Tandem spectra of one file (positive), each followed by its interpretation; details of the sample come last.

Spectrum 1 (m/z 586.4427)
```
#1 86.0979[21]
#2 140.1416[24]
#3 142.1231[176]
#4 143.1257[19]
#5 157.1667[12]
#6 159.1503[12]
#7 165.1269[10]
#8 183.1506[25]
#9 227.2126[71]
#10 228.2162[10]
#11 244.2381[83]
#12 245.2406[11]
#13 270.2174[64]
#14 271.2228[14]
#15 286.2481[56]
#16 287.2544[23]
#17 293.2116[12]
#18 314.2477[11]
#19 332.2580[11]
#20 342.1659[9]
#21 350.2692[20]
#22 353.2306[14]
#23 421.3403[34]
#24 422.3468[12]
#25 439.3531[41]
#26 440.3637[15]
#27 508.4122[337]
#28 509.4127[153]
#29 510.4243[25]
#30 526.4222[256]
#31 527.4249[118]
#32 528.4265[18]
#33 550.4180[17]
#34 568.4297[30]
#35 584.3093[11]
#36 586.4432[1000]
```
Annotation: Precursor loses C2H4O2 to 526.4222. Ranked ion formulas (unconfirmed): C31H60N3O7+ 0.64. Top candidate: [M+H]+ of C31H59N3O7. Under C31H60N3O7+: assigned ions: 568.4297 C31H58N3O6+, 550.4180 C31H56N3O5+, 526.4222 C29H56N3O5+, 510.4243 C29H56N3O4+, 508.4122 C29H54N3O4+, 440.3637 C28H46N3O+, 439.3531 C25H47N2O4+, 350.2692 C21H36NO3+, 286.2481 C15H32N3O2+, 270.2174 C14H28N3O2+, 244.2381 C13H30N3O+, 227.2126 C13H27N2O+, 142.1231 C8H16NO+. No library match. Observed at 4.7 min.

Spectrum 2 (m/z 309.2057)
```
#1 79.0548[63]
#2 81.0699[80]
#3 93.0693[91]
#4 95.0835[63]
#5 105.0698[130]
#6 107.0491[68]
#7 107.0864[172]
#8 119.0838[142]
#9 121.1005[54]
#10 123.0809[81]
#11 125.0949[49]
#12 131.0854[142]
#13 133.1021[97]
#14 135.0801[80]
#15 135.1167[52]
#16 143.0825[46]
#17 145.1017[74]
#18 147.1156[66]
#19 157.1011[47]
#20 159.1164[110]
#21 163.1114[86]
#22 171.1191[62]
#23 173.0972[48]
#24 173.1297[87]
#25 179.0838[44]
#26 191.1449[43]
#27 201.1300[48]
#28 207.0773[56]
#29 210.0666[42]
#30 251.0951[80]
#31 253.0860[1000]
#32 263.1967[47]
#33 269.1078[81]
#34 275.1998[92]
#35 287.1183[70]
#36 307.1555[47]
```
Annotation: Composition C18H29O4+; not identified further. This scan alone may not settle the call. Much of the strong signal is not assigned to this ion. Observed at 4.7 min.

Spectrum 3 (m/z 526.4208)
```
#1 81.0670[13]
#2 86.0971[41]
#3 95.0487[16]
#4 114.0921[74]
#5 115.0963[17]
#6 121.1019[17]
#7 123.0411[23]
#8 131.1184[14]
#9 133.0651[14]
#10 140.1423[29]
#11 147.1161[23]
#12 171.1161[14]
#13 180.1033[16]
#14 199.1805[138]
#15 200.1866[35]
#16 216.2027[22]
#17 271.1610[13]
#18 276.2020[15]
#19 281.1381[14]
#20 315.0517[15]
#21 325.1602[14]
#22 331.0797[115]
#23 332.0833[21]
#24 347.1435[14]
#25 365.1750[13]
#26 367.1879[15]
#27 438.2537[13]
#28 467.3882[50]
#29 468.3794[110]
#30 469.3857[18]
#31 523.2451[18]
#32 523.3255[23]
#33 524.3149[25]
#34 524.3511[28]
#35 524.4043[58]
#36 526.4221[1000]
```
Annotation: Fragments with one fitting formula: 147.1161 C11H15+, 140.1423 C9H18N+, 131.1184 C6H15N2O+, 121.1019 C9H13+, 114.0921 C6H12NO+, 86.0971 C5H12N+. No formula scored well. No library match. Observed at 4.6 min.

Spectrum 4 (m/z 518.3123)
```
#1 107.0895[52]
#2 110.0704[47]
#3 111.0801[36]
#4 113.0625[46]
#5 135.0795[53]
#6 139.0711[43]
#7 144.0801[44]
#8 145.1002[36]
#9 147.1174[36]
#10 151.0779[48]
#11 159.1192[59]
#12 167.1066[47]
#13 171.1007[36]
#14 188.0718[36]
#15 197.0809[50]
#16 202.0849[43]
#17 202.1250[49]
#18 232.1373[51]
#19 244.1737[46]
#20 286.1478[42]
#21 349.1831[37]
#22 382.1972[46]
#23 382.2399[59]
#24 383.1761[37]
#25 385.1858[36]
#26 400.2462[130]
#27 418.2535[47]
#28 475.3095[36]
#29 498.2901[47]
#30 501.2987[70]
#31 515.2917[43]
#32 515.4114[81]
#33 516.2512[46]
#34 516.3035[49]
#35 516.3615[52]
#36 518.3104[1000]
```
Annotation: Fragments with one fitting formula: 147.1174 C11H15+, 144.0801 C10H10N+. No formula scored well. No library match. Observed at 4.6 min.

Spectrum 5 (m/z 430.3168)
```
#1 86.0966[67] <C5H12N+>
#2 93.0673[66]
#3 95.0837[71]
#4 98.0960[134] <C6H12N+>
#5 100.0241[91]
#6 100.0761[101] <C5H10NO+>
#7 107.0844[95]
#8 112.0771[65]
#9 118.0856[529] <C5H12NO2+>
#10 119.0852[105] <C9H11+>
#11 124.1125[87] <C8H14N+>
#12 126.0905[308] <C7H12NO+>
#13 133.1013[81] <C10H13+>
#14 144.1006[1000]
#15 145.1055[85]
#16 146.0251[70]
#17 149.1312[84]
#18 152.0732[99]
#19 155.1086[74]
#20 163.0719[68]
#21 165.0898[113]
#22 170.1185[157] <C9H16NO2+>
#23 175.1130[63]
#24 197.1365[63]
#25 210.1502[76] <C12H20NO2+>
#26 244.1907[353] <C13H26NO3+ (C10H18O3 lost)>
#27 291.1936[96]
#28 302.1957[119] <C15H28NO5+ (C8H16O lost)>
#29 316.2094[100]
#30 394.3106[109]
#31 411.3200[158]
#32 412.3078[161] <C23H42NO5+ (H2O lost)>
#33 415.2477[73]
#34 428.2634[84]
#35 428.2952[103]
#36 430.3109[258]
```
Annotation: Best ion formula, uncertain: C23H44NO6+. Confidence 0.61. Observed at 4.5 min.

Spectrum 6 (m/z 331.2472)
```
#1 79.0537[150] <C6H7+>
#2 81.0707[138] <C6H9+>
#3 91.0553[103] <C7H7+>
#4 93.0696[170] <C7H9+>
#5 95.0856[175] <C7H11+>
#6 97.1004[86] <C7H13+>
#7 105.0710[172]
#8 107.0857[268] <C8H11+>
#9 109.1011[122] <C8H13+>
#10 111.0811[57] <C7H11O+>
#11 117.0683[81]
#12 119.0850[122] <C9H11+>
#13 121.0999[232]
#14 123.1195[75]
#15 131.0847[109] <C10H11+>
#16 133.1009[251] <C10H13+ (C8H22O5 lost)>
#17 135.1176[232] <C10H15+ (C8H20O5 lost)>
#18 145.1019[129] <C11H13+ (C7H22O5 lost)>
#19 147.1173[188] <C11H15+ (C7H20O5 lost)>
#20 149.1318[212] <C11H17+ (C7H18O5 lost)>
#21 157.0997[92]
#22 159.1159[107] <C12H15+ (C6H20O5 lost)>
#23 161.1312[97]
#24 163.1104[70]
#25 185.1306[68]
#26 221.1523[60]
#27 241.1946[69] <C18H25+ (H10O5 lost)>
#28 259.2032[73]
#29 270.0525[210]
#30 275.1978[132]
#31 277.2177[297] <C18H29O2+ (3 H2O lost)>
#32 286.0410[65]
#33 287.0566[152]
#34 302.0413[79]
#35 315.0496[1000]
#36 316.0553[286]
```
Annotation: Best ion formula, uncertain: C18H35O5+. Confidence 0.71. Observed at 4.5 min.

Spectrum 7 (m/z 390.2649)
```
#1 95.0862[64] <C7H11+>
#2 109.0656[62] <C7H9O+>
#3 109.1022[74] <C8H13+>
#4 119.0853[70] <C9H11+>
#5 125.0961[64] <C8H13O+>
#6 130.0639[67]
#7 135.0834[46]
#8 143.0851[66] <C11H11+>
#9 149.1321[51] <C11H17+>
#10 173.1338[50]
#11 179.0856[46] <C14H11+>
#12 232.1434[49]
#13 272.1978[342]
#14 273.2050[84] <C15H29O4+ (C8H7N lost)>
#15 274.2165[51] <C18H28NO+ (C5H8O3 lost)>
#16 275.1090[46]
#17 290.2134[255] <C18H28NO2+ (C5H8O2 lost)>
#18 291.2165[57]
#19 292.2248[228]
#20 372.2178[48]
#21 390.2621[1000] <C23H36NO4+ precursor>
```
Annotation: Best ion formula, uncertain: C23H36NO4+. Confidence 0.80. Observed at 4.5 min.

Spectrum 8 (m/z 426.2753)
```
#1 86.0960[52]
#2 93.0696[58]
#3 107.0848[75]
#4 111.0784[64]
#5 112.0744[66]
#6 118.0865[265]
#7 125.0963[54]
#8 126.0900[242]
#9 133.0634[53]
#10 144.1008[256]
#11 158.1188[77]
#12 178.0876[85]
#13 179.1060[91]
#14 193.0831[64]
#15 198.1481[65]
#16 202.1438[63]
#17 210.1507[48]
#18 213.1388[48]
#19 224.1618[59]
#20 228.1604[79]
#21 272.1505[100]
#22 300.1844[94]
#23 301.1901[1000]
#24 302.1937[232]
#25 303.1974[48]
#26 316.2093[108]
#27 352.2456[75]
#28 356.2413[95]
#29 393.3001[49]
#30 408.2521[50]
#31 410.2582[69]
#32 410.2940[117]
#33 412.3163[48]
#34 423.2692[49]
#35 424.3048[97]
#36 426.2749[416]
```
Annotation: Fragments with one fitting formula: 118.0865 C5H12NO2+, 107.0848 C8H11+, 93.0696 C7H9+, 86.0960 C5H12N+. No formula scored well. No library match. Observed at 4.5 min.

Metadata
Species: Ceratotherium simum simum
Mass spectrometer: maXis
Preparation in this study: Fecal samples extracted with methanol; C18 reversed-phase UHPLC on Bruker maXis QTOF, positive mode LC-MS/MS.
Sample: method: C18 UHPLC, Bruker maXis QTOF, positive mode; material: feces; extract: methanol
Title: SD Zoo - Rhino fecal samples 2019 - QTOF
